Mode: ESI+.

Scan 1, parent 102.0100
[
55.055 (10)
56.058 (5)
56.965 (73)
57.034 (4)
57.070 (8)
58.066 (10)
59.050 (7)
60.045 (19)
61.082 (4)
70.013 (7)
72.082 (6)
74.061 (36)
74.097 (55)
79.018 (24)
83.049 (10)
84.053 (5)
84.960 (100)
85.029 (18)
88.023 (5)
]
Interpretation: No confident formula. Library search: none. Retention 3.4 min.

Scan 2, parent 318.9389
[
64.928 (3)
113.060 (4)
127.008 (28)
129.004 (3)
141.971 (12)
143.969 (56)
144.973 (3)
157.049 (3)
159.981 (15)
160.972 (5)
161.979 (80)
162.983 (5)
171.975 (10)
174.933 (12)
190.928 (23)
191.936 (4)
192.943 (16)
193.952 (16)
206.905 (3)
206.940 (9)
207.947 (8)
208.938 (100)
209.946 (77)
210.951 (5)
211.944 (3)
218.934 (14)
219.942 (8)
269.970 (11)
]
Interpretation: Reads as inorganic or metal-containing ion. Retention 9.0 min.

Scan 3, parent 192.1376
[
59.050 (52) (C3H7O+ loss of C9H11N)
90.016 (5)
101.060 (5)
110.009 (11)
113.929 (6)
118.130 (5)
119.049 (81) (C8H7O+ loss of C4H11N)
128.019 (27)
134.129 (5)
135.117 (9) (C10H15+ loss of C2H3NO)
149.132 (4) (C11H17+ loss of HNCO)
151.028 (8)
192.137 (100) (precursor)
]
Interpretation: Ion formula C12H18NO+; adduct and structure open. This scan alone may not settle the call. Retention 9.1 min.

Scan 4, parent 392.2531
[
53.964 (2)
57.071 (14) (C4H9+)
71.086 (3)
75.027 (30)
93.037 (8)
114.091 (8) (C6H12NO+)
117.073 (13)
149.023 (100) (C8H5O3+)
150.027 (10)
154.122 (2)
178.831 (2)
207.112 (8) (C11H15N2O2+ loss of C10H19NO2)
224.139 (4) (C11H18N3O2+ loss of C10H16O2)
286.221 (4)
304.230 (13) (C19H30NO2+ loss of C2H4N2O2)
308.195 (45) (C16H26N3O3+ loss of C5H8O)
309.198 (4)
374.244 (13) (C21H32N3O3+ loss of H2O)
376.259 (44)
]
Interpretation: C21H34N3O4+; most likely C21H33N3O4 as [M+H]+. No structure assigned. Retention 9.5 min.
Ranked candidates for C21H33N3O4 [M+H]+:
0.19 CC(C)(C)C(=O)Nc1cc(NC(=O)C(C)(C)C)c(O)c(NC(=O)C(C)(C)C)c1 (in silico)
0.81 something else

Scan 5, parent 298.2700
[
55.055 (6) (C4H7+)
57.070 (42) (C4H9+)
67.055 (17) (C5H7+)
69.070 (21) (C5H9+)
71.086 (40) (C5H11+)
75.045 (4) (C3H7O2+)
81.070 (29) (C6H9+)
83.086 (22) (C6H11+)
85.101 (24) (C6H13+)
89.060 (32)
95.086 (47) (C7H11+)
97.101 (13) (C7H13+)
101.060 (5) (C5H9O2+ loss of C13H27N)
103.075 (29) (C5H11O2+ loss of C13H25N)
109.101 (23) (C8H13+ loss of C10H23NO2)
117.091 (10) (C6H13O2+ loss of C12H23N)
123.117 (9) (C9H15+ loss of C9H21NO2)
131.106 (5) (C7H15O2+ loss of C11H21N)
135.116 (4) (C10H15+ loss of C8H21NO2)
137.132 (4) (C10H17+ loss of C8H19NO2)
149.132 (4) (C11H17+ loss of C7H19NO2)
159.138 (5) (C9H19O2+ loss of C9H17N)
173.153 (5) (C10H21O2+ loss of C8H15N)
187.168 (5) (C11H23O2+ loss of C7H13N)
201.184 (4) (C12H25O2+ loss of C6H11N)
257.246 (100) (C16H33O2+ loss of C2H3N)
258.250 (10)
275.257 (6)
]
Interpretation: Tentative composition C18H36NO2+. Retention 11.3 min.

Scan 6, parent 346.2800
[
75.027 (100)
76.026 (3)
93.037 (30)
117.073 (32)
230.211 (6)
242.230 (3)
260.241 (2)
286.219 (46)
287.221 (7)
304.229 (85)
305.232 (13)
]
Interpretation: Candidate ion formulas, none certain: C19H40NO2S+ (81% of fragment height). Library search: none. Retention 11.4 min.

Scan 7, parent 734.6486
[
55.055 (2)
57.071 (9) (C4H9+)
67.055 (8) (C5H7+)
69.070 (7) (C5H9+)
71.086 (9) (C5H11+)
81.070 (17) (C6H9+)
83.086 (10) (C6H11+)
85.101 (4) (C6H13+)
95.086 (23) (C7H11+)
97.101 (15) (C7H13+)
109.101 (14) (C8H13+)
111.117 (7) (C8H15+)
123.117 (9) (C9H15+)
125.132 (1)
137.132 (4) (C10H17+)
151.147 (2)
249.258 (4)
267.267 (13) (C18H35O+)
285.277 (7) (C18H37O2+)
341.303 (100) (C21H41O3+)
342.306 (9)
]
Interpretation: Tentative composition C42H88NO8+. This ion alone may not settle the call. Retention 12.3 min.

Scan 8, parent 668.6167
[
69.070 (2)
81.070 (3)
83.086 (3)
97.101 (3)
121.101 (2)
275.273 (5) (C20H35+)
293.285 (3)
310.310 (15) (C20H40NO+)
328.265 (7) (C22H34NO+)
341.303 (100) (C21H41O3+)
342.305 (24)
343.310 (3)
346.277 (12) (C22H36NO2+)
359.314 (92) (C21H43O4+)
360.318 (20)
361.319 (5)
376.341 (12) (C21H46NO4+)
381.296 (50)
382.300 (12)
397.270 (12)
398.273 (2)
541.399 (2)
549.415 (14)
549.916 (7)
571.427 (16)
571.927 (12)
572.428 (3)
593.945 (2)
]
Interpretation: C41H82NO5+; most likely C41H78O5 as [M+NH4]+. No structure assigned. Retention 12.3 min.

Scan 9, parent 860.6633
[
67.946 (3)
69.071 (5) (C5H9+)
71.086 (20) (C5H11+)
73.065 (3)
83.086 (3)
85.101 (6) (C6H13+)
87.044 (16) (C4H7O2+)
89.060 (100) (C4H9O2+)
90.022 (4)
94.077 (3)
97.101 (3)
117.091 (6) (C6H13O2+)
132.079 (3)
133.086 (34) (C6H13O3+)
177.112 (7) (C8H17O4+)
398.402 (4)
445.203 (4)
810.182 (6)
]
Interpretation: Tentatively CCCCCCCCCCCCCCCCCCOCCOCCOCCOCCOCCOCCOCCOCCOCCOCCOCCOCCOCCO or a related isomer (C44H90O14, [M+NH4]+). Retention 12.8 min.
Ranked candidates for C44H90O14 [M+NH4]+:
0.58 CCCCCCCCCCCCCCCCCCOCCOCCOCCOCCOCCOCCOCCOCCOCCOCCOCCOCCOCCO
0.42 something else

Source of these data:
The study covers: Bacteria, Fungi
Mass spectrometer: Q Exactive Plus
Study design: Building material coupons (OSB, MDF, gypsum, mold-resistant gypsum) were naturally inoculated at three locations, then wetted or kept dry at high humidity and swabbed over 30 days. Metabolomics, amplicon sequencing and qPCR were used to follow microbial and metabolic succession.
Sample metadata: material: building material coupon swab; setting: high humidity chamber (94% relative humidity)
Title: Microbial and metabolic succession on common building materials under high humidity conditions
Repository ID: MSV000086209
